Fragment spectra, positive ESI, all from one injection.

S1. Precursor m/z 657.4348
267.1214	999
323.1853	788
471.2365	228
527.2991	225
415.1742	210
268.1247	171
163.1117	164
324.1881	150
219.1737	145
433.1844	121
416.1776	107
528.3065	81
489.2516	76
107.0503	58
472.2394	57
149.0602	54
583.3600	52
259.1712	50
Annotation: Tentatively CC(C)(C)c1cc(CCC(=O)OCC(CO)(CO)COC(=O)CCc2cc(C(C)(C)C)c(O)c(C(C)(C)C)c2)cc(C(C)(C)C)c1O (C39H60O8, [M+H]+). Class: Benzene and substituted derivatives. (p = 0.64). Elutes at 513 s.
Chance of each structure for C39H60O8 [M+H]+: CC(C)(C)c1cc(CCC(=O)OCC(CO)(CO)COC(=O)CCc2cc(C(C)(C)C)c(O)c(C(C)(C)C)c2)cc(C(C)(C)C)c1O, p=0.64; CC(C)(C)c1cc(CCC(=O)OCC(C)(COC(=O)CCc2cc(C(C)(C)C)c(O)c(C(C)(C)C)c2)C(O)O)cc(C(C)(C)C)c1O, p=0.07; something else, p=0.29
Peak formulas, by exact mass: 149.0602: C9H9O2+; 163.1117: C11H15O+; 219.1737: C15H23O+; 267.1214: C14H19O5+; 323.1853: C18H27O5+; 415.1742: C23H27O7+; 433.1844: C23H29O8+; 471.2365: C27H35O7+; 527.2991: C31H43O7+; 583.3600: C35H51O7+ loss of C4H10O

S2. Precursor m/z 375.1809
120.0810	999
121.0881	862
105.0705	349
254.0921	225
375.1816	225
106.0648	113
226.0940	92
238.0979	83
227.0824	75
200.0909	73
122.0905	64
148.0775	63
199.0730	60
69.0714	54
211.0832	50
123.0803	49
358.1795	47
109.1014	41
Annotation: C22H23N4O2+; most likely C22H22N4O2 as [M+H]+. No structure assigned. (p = 0.91). Elutes at 524 s.
Chance of each structure for C22H22N4O2 [M+H]+: 4,6-bis[(2,4-dimethylphenyl)diazenyl]benzene-1,3-diol, Cc1ccc(N=Nc2cc(N=Nc3ccc(C)cc3C)c(O)cc2O)c(C)c1, p=0.10; Cc1ccc(NN=c2ccc(=O)c(=NNc3ccc(C)cc3C)c2=O)c(C)c1, p=0.10; something else, p=0.80
Peak formulas, by exact mass: 105.0705: C8H9+; 106.0648: C7H8N+; 109.1014: C8H13+; 120.0810: C8H10N+; 121.0881: C8H11N+•; 123.0803: C8H11O+; 227.0824: C13H11N2O2+; 238.0979: C14H12N3O+; 254.0921: C14H12N3O2+; 375.1816: C22H23N4O2+ (precursor)

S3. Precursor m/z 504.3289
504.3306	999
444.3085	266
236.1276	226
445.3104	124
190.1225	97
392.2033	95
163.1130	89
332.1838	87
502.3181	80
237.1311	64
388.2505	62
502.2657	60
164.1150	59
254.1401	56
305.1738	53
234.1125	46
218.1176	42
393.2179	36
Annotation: C27H47NNaO6+; most likely C27H47NO6 as [M+Na]+. No structure assigned. A better scan would help confirm this. (p = 0.86). Elutes at 525 s.
Peak formulas, by exact mass: 190.1225: C12H16NO+; 218.1176: C13H16NO2+; 234.1125: C13H16NO3+; 236.1276: C13H18NO3+; 332.1838: C17H27NNaO4+; 392.2033: C19H31NNaO6+; 444.3085: C25H43NNaO4+ loss of C2H4O2; 504.3306: C27H47NNaO6+ (precursor)

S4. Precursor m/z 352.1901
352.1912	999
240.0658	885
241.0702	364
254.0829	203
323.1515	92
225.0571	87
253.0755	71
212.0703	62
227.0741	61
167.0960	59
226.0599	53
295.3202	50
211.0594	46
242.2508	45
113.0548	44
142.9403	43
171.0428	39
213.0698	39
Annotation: Best ion formula, uncertain: C22H26NO3+. A better scan would help confirm this. (p = 0.70). Elutes at 538 s.
Peak formulas, by exact mass: 171.0428: C11H7O2+; 212.0703: C13H10NO2+; 240.0658: C14H10NO3+; 323.1515: C20H21NO3+•; 352.1912: C22H26NO3+ (precursor)

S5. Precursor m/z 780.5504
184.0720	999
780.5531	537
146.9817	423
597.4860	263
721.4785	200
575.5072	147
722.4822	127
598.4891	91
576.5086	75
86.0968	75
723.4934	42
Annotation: Best ion formula, uncertain: C42H80NNaO8P+. Class: Glycerophospholipids. (p = 0.62). Elutes at 562 s.
Peak formulas, by exact mass: 86.0968: C5H12N+; 146.9817: C2H5NaO4P+; 721.4785: C39H71NaO8P+ loss of C3H9N; 722.4822: C39H72NaO8P+•; 723.4934: C39H73NaO8P+ loss of C3H7N; 780.5531: C42H80NNaO8P+ (precursor)

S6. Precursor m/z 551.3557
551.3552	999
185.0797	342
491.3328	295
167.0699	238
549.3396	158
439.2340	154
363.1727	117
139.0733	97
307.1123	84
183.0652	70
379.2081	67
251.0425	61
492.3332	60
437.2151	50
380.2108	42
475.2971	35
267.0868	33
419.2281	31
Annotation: C29H52NaO8+; most likely C29H52O8 as [M+Na]+. No structure assigned. (p = 0.82). Elutes at 569 s.
Peak formulas, by exact mass: 139.0733: C6H12NaO2+; 167.0699: C9H11O3+; 183.0652: C9H11O4+; 185.0797: C9H13O4+; 267.0868: C13H15O6+; 379.2081: C19H32NaO6+; 437.2151: C21H34NaO8+; 491.3328: C27H48NaO6+ loss of C2H4O2; 551.3552: C29H52NaO8+ (precursor)

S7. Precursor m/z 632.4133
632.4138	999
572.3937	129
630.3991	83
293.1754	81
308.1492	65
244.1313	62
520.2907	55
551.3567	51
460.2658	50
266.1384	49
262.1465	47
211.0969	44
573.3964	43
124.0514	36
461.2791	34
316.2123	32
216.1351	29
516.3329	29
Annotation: Precursor loses C2H4O2 to 572.3937. No formula scored well. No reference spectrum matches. Elutes at 571 s.

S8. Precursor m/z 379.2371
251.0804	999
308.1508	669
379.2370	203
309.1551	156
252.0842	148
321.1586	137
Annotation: Best ion formula, uncertain: C22H36O3P+. Possibly formed in the source. Some main peaks are unassigned, so the spectrum may be mixed. Elutes at 574 s.

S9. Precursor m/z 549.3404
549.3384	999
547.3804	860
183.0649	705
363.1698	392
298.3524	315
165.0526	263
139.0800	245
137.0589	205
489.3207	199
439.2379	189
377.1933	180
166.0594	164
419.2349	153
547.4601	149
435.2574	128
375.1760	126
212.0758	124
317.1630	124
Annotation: Precursor loses C2H4O2 to 489.3207. No formula scored well. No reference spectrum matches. Elutes at 574 s.

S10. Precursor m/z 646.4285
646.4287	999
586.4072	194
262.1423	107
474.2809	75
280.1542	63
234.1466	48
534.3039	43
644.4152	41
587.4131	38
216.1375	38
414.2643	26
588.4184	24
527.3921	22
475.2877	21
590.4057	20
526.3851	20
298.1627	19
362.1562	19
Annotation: Best ion formula, uncertain: C35H61NNaO8+. (p = 0.69). Elutes at 584 s.
Peak formulas, by exact mass: 216.1375: C14H18NO+; 234.1466: C12H21NNaO2+; 280.1542: C15H22NO4+; 362.1562: C17H25NNaO6+; 474.2809: C25H41NNaO6+; 475.2877: C25H42NNaO6+•; 534.3039: C27H45NNaO8+; 586.4072: C33H57NNaO6+ loss of C2H4O2; 588.4184: C33H59NNaO6+ loss of C2H2O2; 646.4287: C35H61NNaO8+ (precursor)

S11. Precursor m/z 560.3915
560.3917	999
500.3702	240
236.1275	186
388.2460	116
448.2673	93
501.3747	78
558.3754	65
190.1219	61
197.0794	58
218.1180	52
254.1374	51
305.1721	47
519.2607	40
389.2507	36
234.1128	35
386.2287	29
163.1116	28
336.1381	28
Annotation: C31H55NNaO6+; most likely C31H55NO6 as [M+Na]+. No structure assigned. (p = 0.83). Elutes at 585 s.
Peak formulas, by exact mass: 163.1116: C11H15O+; 190.1219: C12H16NO+; 218.1180: C13H16NO2+; 234.1128: C13H16NO3+; 236.1275: C13H18NO3+; 386.2287: C21H33NNaO4+; 388.2460: C21H35NNaO4+; 448.2673: C23H39NNaO6+; 500.3702: C29H51NNaO4+ loss of C2H4O2; 560.3917: C31H55NNaO6+ (precursor)

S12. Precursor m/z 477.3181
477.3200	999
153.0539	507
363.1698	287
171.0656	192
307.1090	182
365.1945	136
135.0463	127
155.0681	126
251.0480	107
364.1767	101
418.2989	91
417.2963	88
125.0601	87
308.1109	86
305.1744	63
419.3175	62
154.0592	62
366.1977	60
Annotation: C26H46NaO6+; most likely C26H46O6 as [M+Na]+. No structure assigned. A better scan would help confirm this. (p = 0.82). Elutes at 586 s.
Peak formulas, by exact mass: 125.0601: C7H9O2+; 153.0539: C8H9O3+; 155.0681: C6H12NaO3+; 171.0656: C8H11O4+; 365.1945: C18H30NaO6+; 417.2963: C24H42NaO4+ loss of C2H4O2; 419.3175: C26H43O4+ loss of H3NaO2; 477.3200: C26H46NaO6+ (precursor)

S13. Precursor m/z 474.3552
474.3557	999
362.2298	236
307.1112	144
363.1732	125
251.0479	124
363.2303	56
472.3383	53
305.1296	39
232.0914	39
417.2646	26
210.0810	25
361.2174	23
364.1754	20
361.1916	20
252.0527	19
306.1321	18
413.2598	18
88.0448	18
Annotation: Best ion formula, uncertain: C29H48NO4+. A better scan would help confirm this. Elutes at 590 s.

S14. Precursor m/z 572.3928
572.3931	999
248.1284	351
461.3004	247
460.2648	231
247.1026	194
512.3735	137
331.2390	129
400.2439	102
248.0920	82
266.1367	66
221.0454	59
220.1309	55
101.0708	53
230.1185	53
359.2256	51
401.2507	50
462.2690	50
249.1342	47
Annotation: Precursor loses C2H4O2 to 512.3735. Small ions: 101.0708 C4H9N2O+. No formula scored well. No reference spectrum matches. Elutes at 596 s.

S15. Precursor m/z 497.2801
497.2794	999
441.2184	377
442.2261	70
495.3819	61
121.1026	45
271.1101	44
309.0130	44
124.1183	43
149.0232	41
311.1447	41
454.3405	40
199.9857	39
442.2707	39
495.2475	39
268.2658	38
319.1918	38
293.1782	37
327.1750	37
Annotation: Best ion formula, uncertain: C24H41N4O5S+. A better scan would help confirm this. (p = 0.67). Elutes at 597 s.
Chance of each structure for C24H40N4O5S [M+H]+: Cc1c(C)c(S(=O)(=O)NC(N)=NCCCC(N)C(=O)OC(C)(C)C)c(C)c2c1OC(C)(C)CC2, p=0.35; Cc1c(C)c(S(=O)(=O)NC(N)=NCCCCNC(=O)OC(C)(C)C)c(C)c2c1OC(C)(C)CC2, p=0.04; something else, p=0.61
Peak formulas, by exact mass: 149.0232: C8H5O3+; 441.2184: C20H33N4O5S+ loss of C4H8; 442.2261: C20H34N4O5S+•; 442.2707: C22H40N3O4S+ loss of C2HNO; 497.2794: C24H41N4O5S+ (precursor)

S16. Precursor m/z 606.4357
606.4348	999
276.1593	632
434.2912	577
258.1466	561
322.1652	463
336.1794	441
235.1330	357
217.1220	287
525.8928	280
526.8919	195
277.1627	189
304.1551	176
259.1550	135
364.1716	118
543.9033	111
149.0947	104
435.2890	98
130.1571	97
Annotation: Formula candidates: C35H60NO7+ (70% of fragment height). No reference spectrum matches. Elutes at 599 s.

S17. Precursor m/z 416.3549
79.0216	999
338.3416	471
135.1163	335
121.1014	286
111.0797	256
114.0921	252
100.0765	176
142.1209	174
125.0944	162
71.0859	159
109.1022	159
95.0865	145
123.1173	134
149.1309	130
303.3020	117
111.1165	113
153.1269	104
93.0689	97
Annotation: Small ions: 135.1163 C10H15+, 123.1173 C9H15+, 121.1014 C9H13+, 114.0921 C6H12NO+, 111.1165 C8H15+, 100.0765 C5H10NO+, 71.0859 C5H11+. No formula scored well. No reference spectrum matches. Elutes at 600 s.

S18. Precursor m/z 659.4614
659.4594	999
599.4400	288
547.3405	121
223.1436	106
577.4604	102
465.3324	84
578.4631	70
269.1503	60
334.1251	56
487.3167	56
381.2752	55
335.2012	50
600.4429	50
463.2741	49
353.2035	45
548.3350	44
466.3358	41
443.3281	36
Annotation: C36H64N2NaO7+; most likely C36H64N2O7 as [M+Na]+. No structure assigned. Class: Carboxylic acids and derivatives. (p = 0.86). Elutes at 602 s.
Peak formulas, by exact mass: 223.1436: C12H19N2O2+; 334.1251: C15H21NNaO6+; 335.2012: C23H27O2+; 353.2035: C16H30N2NaO5+; 443.3281: C27H43N2O3+; 463.2741: C23H40N2NaO6+; 487.3167: C26H44N2NaO5+

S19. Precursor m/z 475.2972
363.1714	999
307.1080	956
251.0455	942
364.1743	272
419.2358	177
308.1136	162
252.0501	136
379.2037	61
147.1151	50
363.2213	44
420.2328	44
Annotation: C28H44O4P+; most likely C28H43O4P as [M+H]+. No structure assigned. Class: Organic phosphoric acids and derivatives. (p = 0.89). Elutes at 605 s.
Chance of each structure for C28H43O4P [M+H]+: bis(2,4-ditert-butylphenyl) hydrogen phosphate, CC(C)(C)c1ccc(OP(=O)(O)Oc2ccc(C(C)(C)C)cc2C(C)(C)C)c(C(C)(C)C)c1, p=0.30; bis(2,6-ditert-butylphenyl) hydrogen phosphate, CC(C)(C)c1cccc(C(C)(C)C)c1OP(=O)(O)Oc1c(C(C)(C)C)cccc1C(C)(C)C, p=0.07; CC(C)(C)CC(C)(C)c1ccc(OP(=O)(O)Oc2ccc(C(C)(C)CC(C)(C)C)cc2)cc1, p=0.04; bis(3,5-ditert-butylphenyl) hydrogen phosphate, CC(C)(C)c1cc(OP(=O)(O)Oc2cc(C(C)(C)C)cc(C(C)(C)C)c2)cc(C(C)(C)C)c1, p=0.03; something else, p=0.56
Peak formulas, by exact mass: 251.0455: C12H12O4P+; 307.1080: C16H20O4P+; 363.1714: C20H28O4P+; 379.2037: C21H32O4P+ loss of C7H12; 419.2358: C24H36O4P+ loss of C4H8

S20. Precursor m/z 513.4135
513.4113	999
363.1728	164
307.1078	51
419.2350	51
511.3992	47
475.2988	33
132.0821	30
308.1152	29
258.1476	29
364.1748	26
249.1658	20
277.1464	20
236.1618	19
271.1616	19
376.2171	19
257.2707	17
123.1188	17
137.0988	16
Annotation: No formula scored well. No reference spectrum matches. Elutes at 609 s.

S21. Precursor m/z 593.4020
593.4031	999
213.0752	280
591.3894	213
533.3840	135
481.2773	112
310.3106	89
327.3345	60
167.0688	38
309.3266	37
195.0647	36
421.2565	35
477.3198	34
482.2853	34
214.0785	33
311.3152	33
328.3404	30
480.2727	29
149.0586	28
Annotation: Tentatively tris(2-ethylhexyl) 2-acetyloxypropane-1,2,3-tricarboxylate, CCCCC(CC)COC(=O)CC(CC(=O)OCC(CC)CCCC)(OC(C)=O)C(=O)OCC(CC)CCCC (C32H58O8, [M+Na]+). Class: Carboxylic acids and derivatives. (p = 0.55). Elutes at 609 s.
Chance of each structure for C32H58O8 [M+Na]+: tris(2-ethylhexyl) 2-acetyloxypropane-1,2,3-tricarboxylate, CCCCC(CC)COC(=O)CC(CC(=O)OCC(CC)CCCC)(OC(C)=O)C(=O)OCC(CC)CCCC, p=0.55; CC(=O)OC(CC(=O)OCCCCCC(C)C)(CC(=O)OCCCCCC(C)C)C(=O)OCCCCCC(C)C, p=0.06; something else, p=0.39
Peak formulas, by exact mass: 149.0586: C9H9O2+; 167.0688: C9H11O3+; 195.0647: C10H11O4+; 213.0752: C10H13O5+; 421.2565: C22H38NaO6+; 477.3198: C26H46NaO6+; 481.2773: C24H42NaO8+; 533.3840: C32H53O6+ loss of H5NaO2; 593.4031: C32H58NaO8+ (precursor)

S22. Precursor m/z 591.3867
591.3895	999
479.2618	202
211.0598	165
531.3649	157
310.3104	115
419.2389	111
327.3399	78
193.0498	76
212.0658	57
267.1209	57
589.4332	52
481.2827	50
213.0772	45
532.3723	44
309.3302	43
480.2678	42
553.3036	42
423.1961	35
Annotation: Precursor loses C2H4O2 to 531.3649. No formula scored well. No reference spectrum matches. Elutes at 612 s.

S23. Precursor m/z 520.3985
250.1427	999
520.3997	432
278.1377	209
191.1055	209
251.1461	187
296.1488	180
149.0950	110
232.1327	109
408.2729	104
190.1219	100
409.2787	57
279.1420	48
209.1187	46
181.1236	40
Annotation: Best ion formula, uncertain: C28H58NO5S+. A better scan would help confirm this. Elutes at 615 s.

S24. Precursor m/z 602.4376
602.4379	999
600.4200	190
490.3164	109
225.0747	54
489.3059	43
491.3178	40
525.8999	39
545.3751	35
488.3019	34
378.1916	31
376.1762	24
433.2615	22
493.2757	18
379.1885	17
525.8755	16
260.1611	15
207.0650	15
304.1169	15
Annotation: Best ion formula, uncertain: C34H61NNaO6+. A better scan would help confirm this. Elutes at 617 s.

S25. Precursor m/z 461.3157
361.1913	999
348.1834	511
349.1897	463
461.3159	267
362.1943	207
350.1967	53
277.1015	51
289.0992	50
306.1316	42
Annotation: C30H41N2O2+; most likely C30H40N2O2 as [M+H]+. No structure assigned. (p = 0.82). Elutes at 625 s.
Peak formulas, by exact mass: 348.1834: C22H24N2O2+•; 349.1897: C22H25N2O2+; 361.1913: C23H25N2O2+; 461.3159: C30H41N2O2+ (precursor)

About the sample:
Instrument: impact
Run type: medium control
Medium: LB
Time: 72 h
Setting: static 24-well plate, 37 C
Dataset: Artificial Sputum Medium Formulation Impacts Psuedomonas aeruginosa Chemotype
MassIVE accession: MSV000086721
